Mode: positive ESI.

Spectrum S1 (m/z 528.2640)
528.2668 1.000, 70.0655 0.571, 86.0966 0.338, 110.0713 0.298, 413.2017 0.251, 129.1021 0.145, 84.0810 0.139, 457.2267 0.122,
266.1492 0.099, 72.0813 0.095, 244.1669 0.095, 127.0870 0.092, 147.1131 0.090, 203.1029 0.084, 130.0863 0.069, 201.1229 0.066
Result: Best ion formula, uncertain: C27H38N5O4S+. RT = 77 s.
Peaks:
  70.0655: C4H8N+
  72.0813: C4H10N+
  84.0810: C5H10N+
  86.0966: C5H12N+
  110.0713: C5H8N3+
  127.0870: C6H11N2O+
  130.0863: C6H12NO2+
  147.1131: C6H15N2O2+
  201.1229: C9H17N2O3+
  203.1029: C8H15N2O4+
  266.1492: C13H20N3O3+
  413.2017: C22H29N4O2S+
  457.2267: C24H33N4O3S+ loss of C3H5NO
  528.2668: C27H38N5O4S+ precursor

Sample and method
Sample origin: Mus musculus
Mass spectrometer: Q Exactive
Method: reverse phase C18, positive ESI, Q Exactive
Material: caecum
Extract: methanol-water (1:1)
Dataset: ABX 3D Mouse Plates 1-16
MassIVE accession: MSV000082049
